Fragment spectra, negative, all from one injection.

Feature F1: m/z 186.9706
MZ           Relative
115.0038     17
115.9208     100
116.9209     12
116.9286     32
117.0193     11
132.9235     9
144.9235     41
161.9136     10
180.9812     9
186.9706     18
Reads as inorganic or metal-containing ion.

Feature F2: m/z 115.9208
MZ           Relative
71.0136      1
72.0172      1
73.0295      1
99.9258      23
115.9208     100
Reads as inorganic or metal-containing ion.

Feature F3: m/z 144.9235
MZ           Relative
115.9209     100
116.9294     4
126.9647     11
Reads as inorganic or metal-containing ion.

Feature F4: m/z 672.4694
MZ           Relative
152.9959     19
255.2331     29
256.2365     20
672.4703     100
Tentatively the lipid PA 34:2 (C37H69O8P, [M-H]-). What was isolated is the M+1 isotope of that ion.

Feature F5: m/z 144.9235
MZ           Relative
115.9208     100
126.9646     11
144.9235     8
Reads as inorganic or metal-containing ion.

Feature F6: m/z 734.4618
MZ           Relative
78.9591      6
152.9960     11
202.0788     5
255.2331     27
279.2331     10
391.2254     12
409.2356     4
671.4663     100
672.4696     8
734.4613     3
Ranked ion formulas (unconfirmed): C37H69NO11P-, score 0.79. The first would be C37H70NO11P as [M-H]-. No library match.

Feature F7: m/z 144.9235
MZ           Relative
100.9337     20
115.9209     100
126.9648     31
Reads as inorganic or metal-containing ion.

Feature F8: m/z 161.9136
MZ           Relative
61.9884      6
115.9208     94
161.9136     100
Reads as inorganic or metal-containing ion. A better scan would help confirm this.

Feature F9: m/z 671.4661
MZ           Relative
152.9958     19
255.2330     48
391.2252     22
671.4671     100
Ion C37H68O8P-, likely [M-H]- of C37H69O8P; structure open. Likely class: Glycerophospholipids.

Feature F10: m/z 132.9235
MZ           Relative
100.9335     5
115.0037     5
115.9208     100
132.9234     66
Reads as inorganic or metal-containing ion. A better scan would help confirm this.

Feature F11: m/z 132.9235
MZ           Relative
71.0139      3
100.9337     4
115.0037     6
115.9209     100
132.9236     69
Reads as inorganic or metal-containing ion. A better scan would help confirm this.

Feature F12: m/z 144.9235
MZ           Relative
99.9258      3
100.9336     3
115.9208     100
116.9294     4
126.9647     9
Reads as inorganic or metal-containing ion.

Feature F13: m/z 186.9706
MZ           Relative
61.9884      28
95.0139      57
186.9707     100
Best ion formula, uncertain: C6H3O5S-.

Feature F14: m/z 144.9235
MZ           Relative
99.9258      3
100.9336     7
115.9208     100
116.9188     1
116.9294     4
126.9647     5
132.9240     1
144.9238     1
Reads as inorganic or metal-containing ion.

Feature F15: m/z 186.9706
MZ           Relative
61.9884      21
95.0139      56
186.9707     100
Best ion formula, uncertain: C6H3O5S-.

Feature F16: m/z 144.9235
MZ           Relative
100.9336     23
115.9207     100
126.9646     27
Reads as inorganic or metal-containing ion.

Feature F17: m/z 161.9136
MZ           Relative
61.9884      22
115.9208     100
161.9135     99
Reads as inorganic or metal-containing ion. A better scan would help confirm this.

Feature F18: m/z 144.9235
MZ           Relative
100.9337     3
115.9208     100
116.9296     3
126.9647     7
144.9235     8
Reads as inorganic or metal-containing ion.

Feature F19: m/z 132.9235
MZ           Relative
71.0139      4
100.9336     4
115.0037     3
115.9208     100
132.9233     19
Reads as inorganic or metal-containing ion. A better scan would help confirm this.

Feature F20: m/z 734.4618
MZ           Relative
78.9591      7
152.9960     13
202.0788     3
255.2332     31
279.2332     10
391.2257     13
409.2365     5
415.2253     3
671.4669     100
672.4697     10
Ranked ion formulas (unconfirmed): C37H69NO11P-, score 0.77. The first would be C37H70NO11P as [M-H]-. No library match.

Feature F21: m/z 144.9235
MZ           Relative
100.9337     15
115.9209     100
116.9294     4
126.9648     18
Reads as inorganic or metal-containing ion.

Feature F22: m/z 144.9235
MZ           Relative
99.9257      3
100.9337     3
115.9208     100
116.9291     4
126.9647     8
Reads as inorganic or metal-containing ion.

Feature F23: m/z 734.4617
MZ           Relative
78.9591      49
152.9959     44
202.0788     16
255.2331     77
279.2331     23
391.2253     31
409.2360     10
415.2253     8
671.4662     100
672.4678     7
Ranked ion formulas (unconfirmed): C37H69NO11P-, score 0.81. The first would be C37H70NO11P as [M-H]-. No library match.

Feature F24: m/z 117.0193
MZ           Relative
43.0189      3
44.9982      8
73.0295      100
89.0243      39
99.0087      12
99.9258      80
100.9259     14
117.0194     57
Losses from the precursor: H2O to 99.0087, CO to 89.0243, CO2 to 73.0295. Likely Succinic acid, O=C(O)CCC(=O)O (C4H6O4, [M-H]-).
Structure candidates for C4H6O4 [M-H]-, most likely first: Succinic acid, O=C(O)CCC(=O)O 0.74; something else 0.26

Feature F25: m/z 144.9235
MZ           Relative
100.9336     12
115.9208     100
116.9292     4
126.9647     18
Reads as inorganic or metal-containing ion.

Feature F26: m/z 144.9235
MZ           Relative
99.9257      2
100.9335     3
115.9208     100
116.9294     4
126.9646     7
Reads as inorganic or metal-containing ion.

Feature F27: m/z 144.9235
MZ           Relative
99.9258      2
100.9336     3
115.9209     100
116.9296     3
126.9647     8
Reads as inorganic or metal-containing ion.

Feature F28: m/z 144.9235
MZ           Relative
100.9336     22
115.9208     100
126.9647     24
Reads as inorganic or metal-containing ion.

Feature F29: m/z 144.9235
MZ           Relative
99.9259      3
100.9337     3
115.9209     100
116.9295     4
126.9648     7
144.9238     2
Reads as inorganic or metal-containing ion.

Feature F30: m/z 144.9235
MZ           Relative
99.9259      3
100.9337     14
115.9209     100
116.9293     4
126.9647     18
Reads as inorganic or metal-containing ion.

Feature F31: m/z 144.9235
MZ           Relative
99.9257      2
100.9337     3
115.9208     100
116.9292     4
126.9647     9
Reads as inorganic or metal-containing ion.

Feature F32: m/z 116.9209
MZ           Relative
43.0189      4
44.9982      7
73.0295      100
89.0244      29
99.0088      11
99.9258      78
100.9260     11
No confident formula. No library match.

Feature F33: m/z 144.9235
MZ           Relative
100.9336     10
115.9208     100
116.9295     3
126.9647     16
Reads as inorganic or metal-containing ion.

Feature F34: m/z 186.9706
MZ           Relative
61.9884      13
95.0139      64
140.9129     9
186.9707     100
Reads as inorganic or metal-containing ion. A better scan would help confirm this.
